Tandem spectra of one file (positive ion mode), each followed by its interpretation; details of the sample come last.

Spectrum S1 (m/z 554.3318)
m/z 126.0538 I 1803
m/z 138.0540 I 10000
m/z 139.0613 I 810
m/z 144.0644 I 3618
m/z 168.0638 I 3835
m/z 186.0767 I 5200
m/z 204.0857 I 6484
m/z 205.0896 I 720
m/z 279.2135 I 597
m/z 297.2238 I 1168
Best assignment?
Ion C29H48NO9+, likely [M+H]+ of C29H47NO9; structure open. (p = 0.86). tR 215 s.
Fragment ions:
- m/z 126.0538 C6H8NO2+
- m/z 138.0540 C7H8NO2+
- m/z 144.0644 C6H10NO3+
- m/z 168.0638 C8H10NO3+
- m/z 186.0767 C8H12NO4+
- m/z 204.0857 C8H14NO5+
- m/z 279.2135 C14H31O5+

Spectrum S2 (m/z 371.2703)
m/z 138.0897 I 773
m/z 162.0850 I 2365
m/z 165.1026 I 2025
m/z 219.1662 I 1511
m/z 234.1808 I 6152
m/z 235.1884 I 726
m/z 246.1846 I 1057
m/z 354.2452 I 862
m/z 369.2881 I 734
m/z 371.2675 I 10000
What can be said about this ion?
Losses from the precursor: NH3 to 354.2452. tR 430 s.

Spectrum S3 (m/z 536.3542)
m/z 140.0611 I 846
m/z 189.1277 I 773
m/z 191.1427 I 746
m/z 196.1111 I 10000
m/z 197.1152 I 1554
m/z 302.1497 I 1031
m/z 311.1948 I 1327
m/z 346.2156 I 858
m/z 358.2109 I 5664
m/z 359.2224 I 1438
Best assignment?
Ranked ion formulas (unconfirmed): C30H50NO7+ (87% of fragment height). tR 478 s.

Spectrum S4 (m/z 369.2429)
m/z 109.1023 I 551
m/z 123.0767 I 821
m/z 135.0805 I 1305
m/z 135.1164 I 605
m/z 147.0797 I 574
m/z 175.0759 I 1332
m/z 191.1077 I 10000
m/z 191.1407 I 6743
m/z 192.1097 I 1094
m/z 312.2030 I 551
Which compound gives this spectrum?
Ion C24H33O3+, likely [M+H]+ of C24H32O3; structure open. (p = 0.88). tR 415 s.
Fragment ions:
- m/z 109.1023 C8H13+
- m/z 135.0805 C9H11O+
- m/z 135.1164 C10H15+
- m/z 147.0797 C10H11O+
- m/z 175.0759 C11H11O2+
- m/z 191.1077 C12H15O2+
- m/z 191.1407 C13H19O+

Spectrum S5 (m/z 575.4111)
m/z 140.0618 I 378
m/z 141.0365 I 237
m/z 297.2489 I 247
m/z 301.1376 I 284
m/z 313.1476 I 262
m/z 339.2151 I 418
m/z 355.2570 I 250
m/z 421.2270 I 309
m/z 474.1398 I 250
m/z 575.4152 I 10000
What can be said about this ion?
Ion formula probably C30H60N2O6P+. This scan alone may not settle the call. tR 401 s.

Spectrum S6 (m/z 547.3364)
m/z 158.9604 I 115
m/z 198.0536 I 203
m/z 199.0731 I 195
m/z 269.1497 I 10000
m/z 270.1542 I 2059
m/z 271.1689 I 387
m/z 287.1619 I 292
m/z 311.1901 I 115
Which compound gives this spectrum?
Ranked ion formulas (unconfirmed): C30H47N2O7+ (95% of fragment height). tR 516 s.

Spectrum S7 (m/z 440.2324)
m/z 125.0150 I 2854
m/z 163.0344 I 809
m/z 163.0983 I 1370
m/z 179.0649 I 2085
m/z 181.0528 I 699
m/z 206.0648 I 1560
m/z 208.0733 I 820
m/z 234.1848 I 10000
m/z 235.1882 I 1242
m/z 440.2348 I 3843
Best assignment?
No annotation. tR 450 s.

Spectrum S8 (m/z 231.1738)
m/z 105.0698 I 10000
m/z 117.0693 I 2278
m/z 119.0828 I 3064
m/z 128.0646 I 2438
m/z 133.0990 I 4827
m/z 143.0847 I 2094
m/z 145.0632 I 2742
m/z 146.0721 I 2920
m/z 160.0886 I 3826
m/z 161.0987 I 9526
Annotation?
Ion formula probably C16H23O+. This scan alone may not settle the call. (p = 0.89). tR 352 s.
Fragment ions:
- m/z 105.0698 C8H9+
- m/z 117.0693 C9H9+
- m/z 143.0847 C11H11+
- m/z 145.0632 C10H9O+

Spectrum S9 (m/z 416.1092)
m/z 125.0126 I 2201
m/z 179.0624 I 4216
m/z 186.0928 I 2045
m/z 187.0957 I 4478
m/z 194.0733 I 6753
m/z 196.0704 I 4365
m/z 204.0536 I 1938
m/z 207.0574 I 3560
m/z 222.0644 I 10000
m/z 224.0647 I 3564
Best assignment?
Ion C18H23ClNO8+, likely [M+H]+ of C18H22ClNO8; structure open. This scan alone may not settle the call. (p = 0.88). tR 219 s.
Ranked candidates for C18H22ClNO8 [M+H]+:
- O=C(O)C1OC(ONC2(c3ccccc3Cl)CCCCC2=O)C(O)C(O)C1O (in silico), p=17%
- other, p=83%
Fragment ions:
- m/z 179.0624 C11H12Cl+
- m/z 187.0957 C9H15O4+
- m/z 194.0733 C11H13ClN+
- m/z 207.0574 C12H12ClO+

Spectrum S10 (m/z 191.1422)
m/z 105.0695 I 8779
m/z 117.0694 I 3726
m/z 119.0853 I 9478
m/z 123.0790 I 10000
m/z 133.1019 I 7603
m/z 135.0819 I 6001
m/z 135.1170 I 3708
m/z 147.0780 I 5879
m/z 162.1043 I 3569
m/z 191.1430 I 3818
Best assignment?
Losses from the precursor: C5H8 to 123.0790. Fragments with one fitting formula: 135.1170 C10H15+, 119.0853 C9H11+. Ranked ion formulas (unconfirmed): C13H19O+ (60% of fragment height). tR 457 s.

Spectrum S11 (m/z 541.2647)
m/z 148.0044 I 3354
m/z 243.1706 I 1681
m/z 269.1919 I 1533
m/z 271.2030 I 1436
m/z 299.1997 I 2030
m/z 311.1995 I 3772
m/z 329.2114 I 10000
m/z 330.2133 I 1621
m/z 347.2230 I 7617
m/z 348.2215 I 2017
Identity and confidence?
[M+H]+ of C27H40O11; a weak lead is CC12CCC(OC3OC(C(=O)O)C(O)C(O)C3O)CC1CCC1C2C(=O)CC2(C)C1CCC2(O)C(=O)CO or something close to it. (p = 0.51). tR 237 s.
Ranked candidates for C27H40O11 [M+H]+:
- CC12CCC(OC3OC(C(=O)O)C(O)C(O)C3O)CC1CCC1C2C(=O)CC2(C)C1CCC2(O)C(=O)CO, p=33%
- CC12CCC(O)CC1CCC1C2C(=O)CC2(C)C1CCC2(O)C(=O)COC1OC(C(=O)O)C(O)C(O)C1O, p=23%
- other, p=44%
Fragment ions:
- m/z 271.2030 C19H27O+
- m/z 299.1997 C20H27O2+
- m/z 311.1995 C21H27O2+
- m/z 329.2114 C21H29O3+
- m/z 347.2230 C21H31O4+

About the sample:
Source given for the study: animalia
MS platform: maXis
Preparation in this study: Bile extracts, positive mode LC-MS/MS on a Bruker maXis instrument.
Method: positive mode LC-MS/MS, maXis
Material: bile
Dataset: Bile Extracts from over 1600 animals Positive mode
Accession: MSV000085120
